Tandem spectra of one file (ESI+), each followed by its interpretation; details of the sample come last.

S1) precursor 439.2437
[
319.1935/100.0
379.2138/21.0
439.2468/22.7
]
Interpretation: No confident formula. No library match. Observed at 112 s.

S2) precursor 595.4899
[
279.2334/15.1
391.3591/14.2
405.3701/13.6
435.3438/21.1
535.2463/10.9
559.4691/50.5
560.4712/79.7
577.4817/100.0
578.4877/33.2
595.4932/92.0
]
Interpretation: Likely formula C36H66O6 ([M+H]+, ion C36H67O6+). Confidence 0.85. Observed at 150 s.
Assigned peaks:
- 595.4932 C36H67O6+ precursor
- 577.4817 C36H65O5+ (loss of H2O)
- 559.4691 C36H63O4+ (loss of 2 H2O)
- 391.3591 C26H47O2+
- 279.2334 C18H31O2+

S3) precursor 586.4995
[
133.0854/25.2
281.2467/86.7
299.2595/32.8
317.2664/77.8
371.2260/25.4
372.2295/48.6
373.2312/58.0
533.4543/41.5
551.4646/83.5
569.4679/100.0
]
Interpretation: Ion formula probably C34H68NO6+. The call may need more than this one scan. Confidence 0.65. Observed at 136 s.
Assigned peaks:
- 551.4646 C34H63O5+ (loss of H2O + NH3)
- 533.4543 C34H61O4+ (loss of 2 H2O + NH3)
- 299.2595 C18H35O3+
- 281.2467 C18H33O2+

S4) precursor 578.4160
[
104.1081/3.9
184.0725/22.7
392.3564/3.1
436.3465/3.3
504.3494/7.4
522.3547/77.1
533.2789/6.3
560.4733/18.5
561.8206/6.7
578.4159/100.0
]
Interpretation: Likely formula C30H60NO7P ([M+H]+, ion C30H61NO7P+). Likely class: Glycerophospholipids. Confidence 0.76. Observed at 135 s.
Assigned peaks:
- 578.4159 C30H61NO7P+ precursor
- 522.3547 C26H53NO7P+ (loss of C4H8)
- 184.0725 C5H15NO4P+

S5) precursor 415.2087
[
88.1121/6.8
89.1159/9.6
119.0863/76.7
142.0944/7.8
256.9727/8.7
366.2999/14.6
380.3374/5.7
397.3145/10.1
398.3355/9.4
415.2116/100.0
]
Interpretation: Ion formula probably C22H32NaO6+. Confidence 0.66. Observed at 170 s.
Assigned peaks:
- 415.2116 C22H32NaO6+ precursor
- 119.0863 C9H11+

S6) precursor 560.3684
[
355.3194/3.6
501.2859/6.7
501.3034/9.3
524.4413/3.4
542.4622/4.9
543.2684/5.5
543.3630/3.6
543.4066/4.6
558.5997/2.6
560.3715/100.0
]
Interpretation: No confident formula. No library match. Observed at 172 s.

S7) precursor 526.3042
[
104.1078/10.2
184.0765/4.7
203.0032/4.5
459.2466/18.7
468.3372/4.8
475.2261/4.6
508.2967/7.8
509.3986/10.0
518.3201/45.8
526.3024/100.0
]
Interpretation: Precursor loses H2O to 508.2967. Small ions: 104.1078 C5H14NO+. Commonly read as 104.1078 (choline), though other structures fit. No confident formula. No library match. Observed at 94 s.

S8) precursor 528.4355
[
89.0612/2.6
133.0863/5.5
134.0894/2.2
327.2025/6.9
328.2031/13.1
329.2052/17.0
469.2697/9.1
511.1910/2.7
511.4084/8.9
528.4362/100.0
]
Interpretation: Ion formula probably C27H60NO8+. What was isolated is the M+2 isotope of that ion. Observed at 117 s.

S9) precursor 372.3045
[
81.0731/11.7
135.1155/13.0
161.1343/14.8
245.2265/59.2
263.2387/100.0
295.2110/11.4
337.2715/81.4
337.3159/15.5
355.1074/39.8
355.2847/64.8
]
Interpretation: No confident formula. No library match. Observed at 139 s.

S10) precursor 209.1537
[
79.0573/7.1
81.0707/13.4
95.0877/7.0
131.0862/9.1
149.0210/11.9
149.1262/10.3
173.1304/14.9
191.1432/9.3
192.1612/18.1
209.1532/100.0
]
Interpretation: Ion formula probably C13H21O2+. Observed at 180 s.

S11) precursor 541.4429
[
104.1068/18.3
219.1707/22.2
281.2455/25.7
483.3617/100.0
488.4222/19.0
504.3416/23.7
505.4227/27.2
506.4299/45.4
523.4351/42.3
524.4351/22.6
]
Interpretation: Ion formula probably C32H61O6+. Another ion of the same compound would help confirm this. Observed at 110 s.

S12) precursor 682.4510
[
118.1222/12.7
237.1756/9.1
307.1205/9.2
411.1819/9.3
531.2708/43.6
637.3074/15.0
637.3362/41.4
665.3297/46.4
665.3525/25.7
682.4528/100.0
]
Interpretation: Small ions: 118.1222 C6H16NO+. No confident formula. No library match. Observed at 205 s.

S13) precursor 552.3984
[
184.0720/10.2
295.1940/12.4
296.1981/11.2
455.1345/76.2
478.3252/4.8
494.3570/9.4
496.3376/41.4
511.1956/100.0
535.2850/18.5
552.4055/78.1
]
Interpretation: Ion formula probably C28H59NO7P+. Some main peaks are unassigned, so the spectrum may be mixed. Observed at 130 s.

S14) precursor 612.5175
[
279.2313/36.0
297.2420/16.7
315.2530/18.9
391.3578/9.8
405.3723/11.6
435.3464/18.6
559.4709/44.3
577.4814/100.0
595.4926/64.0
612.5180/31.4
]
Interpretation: Likely formula C36H66O6 ([M+NH4]+, ion C36H70NO6+). Confidence 0.86. Observed at 151 s.
Assigned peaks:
- 612.5180 C36H70NO6+ precursor
- 595.4926 C36H67O6+ (loss of NH3)
- 577.4814 C36H65O5+ (loss of H2O + NH3)
- 559.4709 C36H63O4+ (loss of 2 H2O + NH3)
- 405.3723 C27H49O2+
- 391.3578 C26H47O2+
- 315.2530 C18H35O4+
- 297.2420 C18H33O3+
- 279.2313 C18H31O2+

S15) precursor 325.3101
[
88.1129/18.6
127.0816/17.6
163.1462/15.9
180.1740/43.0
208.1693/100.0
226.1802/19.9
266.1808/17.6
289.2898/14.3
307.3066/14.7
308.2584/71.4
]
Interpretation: Precursor loses 2 H2O to 289.2898. Small ions: 88.1129 C5H14N+. No confident formula. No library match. Observed at 214 s.

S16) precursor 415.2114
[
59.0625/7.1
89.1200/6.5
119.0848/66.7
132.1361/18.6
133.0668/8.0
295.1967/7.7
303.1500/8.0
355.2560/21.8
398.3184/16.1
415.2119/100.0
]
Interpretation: Ion formula probably C24H31O6+. A better scan would help confirm this. Observed at 198 s.

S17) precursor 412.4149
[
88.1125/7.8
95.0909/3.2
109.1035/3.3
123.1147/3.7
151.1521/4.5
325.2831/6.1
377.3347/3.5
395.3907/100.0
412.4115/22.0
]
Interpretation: Precursor loses NH3 to 395.3907. Ranked ion formulas (unconfirmed): C26H54NO2+ 0.86. The first would be C26H53NO2 as [M+H]+. If C26H54NO2+: main product ions: 395.3907 C26H51O2+, 88.1125 C5H14N+. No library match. Observed at 224 s.

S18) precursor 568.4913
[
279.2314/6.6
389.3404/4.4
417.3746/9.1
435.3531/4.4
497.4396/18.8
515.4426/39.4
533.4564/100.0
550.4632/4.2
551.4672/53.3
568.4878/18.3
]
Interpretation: Precursor loses NH3 to 551.4672, H2O + NH3 to 533.4564. No confident formula. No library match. Observed at 179 s.

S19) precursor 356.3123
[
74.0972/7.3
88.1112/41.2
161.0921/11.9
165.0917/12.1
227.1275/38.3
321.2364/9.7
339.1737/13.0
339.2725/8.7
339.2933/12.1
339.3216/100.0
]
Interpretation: Small ions: 88.1112 C5H14N+, 74.0972 C4H12N+. No confident formula. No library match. Observed at 204 s.

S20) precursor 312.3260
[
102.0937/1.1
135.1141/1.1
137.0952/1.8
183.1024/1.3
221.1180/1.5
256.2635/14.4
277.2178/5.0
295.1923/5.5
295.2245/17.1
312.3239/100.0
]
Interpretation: Precursor loses C4H8 to 256.2635. No confident formula. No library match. Observed at 219 s.

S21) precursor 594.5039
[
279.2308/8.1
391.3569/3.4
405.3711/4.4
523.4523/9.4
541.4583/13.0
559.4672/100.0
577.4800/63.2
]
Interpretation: Likely formula C36H64O5 ([M+NH4]+, ion C36H68NO5+). Observed at 173 s.

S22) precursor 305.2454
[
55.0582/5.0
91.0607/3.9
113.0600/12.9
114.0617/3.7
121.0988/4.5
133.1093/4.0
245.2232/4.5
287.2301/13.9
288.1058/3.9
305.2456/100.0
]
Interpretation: Small ions: 113.0600 C6H9O2+. No confident formula. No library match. Observed at 150 s.

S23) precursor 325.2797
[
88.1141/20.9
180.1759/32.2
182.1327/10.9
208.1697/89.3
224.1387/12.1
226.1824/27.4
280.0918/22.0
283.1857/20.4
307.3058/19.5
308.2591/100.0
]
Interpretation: No confident formula. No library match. Observed at 178 s.

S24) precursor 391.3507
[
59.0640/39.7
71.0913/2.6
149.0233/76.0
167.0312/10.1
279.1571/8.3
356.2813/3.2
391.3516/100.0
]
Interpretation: Ion formula probably C21H47N2O4+. Another ion of the same compound would help confirm this. Observed at 134 s.

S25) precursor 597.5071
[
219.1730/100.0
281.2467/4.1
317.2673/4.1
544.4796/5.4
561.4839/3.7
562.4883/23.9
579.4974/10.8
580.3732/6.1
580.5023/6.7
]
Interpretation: Composition C36H69O6+; not identified further. Another ion of the same compound would help confirm this. Observed at 184 s.

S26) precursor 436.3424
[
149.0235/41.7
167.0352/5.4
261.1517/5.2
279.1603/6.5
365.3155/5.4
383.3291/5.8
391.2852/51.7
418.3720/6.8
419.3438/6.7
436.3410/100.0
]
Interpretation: Precursor loses C2H7N to 391.2852. No confident formula. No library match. Observed at 234 s.

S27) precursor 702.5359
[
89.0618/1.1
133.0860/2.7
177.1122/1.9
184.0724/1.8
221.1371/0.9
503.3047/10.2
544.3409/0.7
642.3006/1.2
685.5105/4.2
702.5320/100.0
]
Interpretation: Ion formula probably C35H76NO12+. Confidence 0.64. Observed at 116 s.
Assigned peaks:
- 702.5320 C35H76NO12+ precursor
- 685.5105 C35H73O12+ (loss of NH3)
- 503.3047 C22H47O12+
- 221.1371 C10H21O5+
- 184.0724 C9H12O4+•
- 177.1122 C8H17O4+
- 133.0860 C6H13O3+
Possible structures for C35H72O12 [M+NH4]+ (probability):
- CCCCCCCCCCCCCOCCOCCOCCOCCOCCOCCOCCOCCOCCOCCOCCO 0.13
- CCCCCCCCCCCC(C)OCCOCCOCCOCCOCCOCCOCCOCCOCCOCCOCCO (in silico) 0.08
- not listed 0.79

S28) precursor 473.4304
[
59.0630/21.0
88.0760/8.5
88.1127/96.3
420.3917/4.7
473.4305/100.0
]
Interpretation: Ion formula probably C27H57N2O4+. Another ion of the same compound would help confirm this. Confidence 0.69. Observed at 182 s.
Assigned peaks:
- 473.4305 C27H57N2O4+ precursor
- 88.1127 C5H14N+
- 88.0760 C4H10NO+

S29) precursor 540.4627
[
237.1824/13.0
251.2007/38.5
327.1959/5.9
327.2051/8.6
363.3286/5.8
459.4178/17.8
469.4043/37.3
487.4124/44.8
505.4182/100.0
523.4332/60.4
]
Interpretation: Ion formula probably C32H62NO5+. Confidence 0.73. Observed at 182 s.
Assigned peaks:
- 523.4332 C32H59O5+ (loss of NH3)
- 487.4124 C32H55O3+ (loss of 2 H2O + NH3)
- 469.4043 C32H53O2+ (loss of H9NO3)
- 459.4178 C31H55O2+ (loss of CH7NO3)
- 251.2007 C16H27O2+

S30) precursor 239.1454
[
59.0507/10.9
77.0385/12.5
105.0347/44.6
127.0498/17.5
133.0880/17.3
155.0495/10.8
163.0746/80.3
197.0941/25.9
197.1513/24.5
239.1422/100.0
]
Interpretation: Small ions: 77.0385 C6H5+. No confident formula. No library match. Observed at 234 s.

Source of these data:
Sample: run type: pooled QC
Study: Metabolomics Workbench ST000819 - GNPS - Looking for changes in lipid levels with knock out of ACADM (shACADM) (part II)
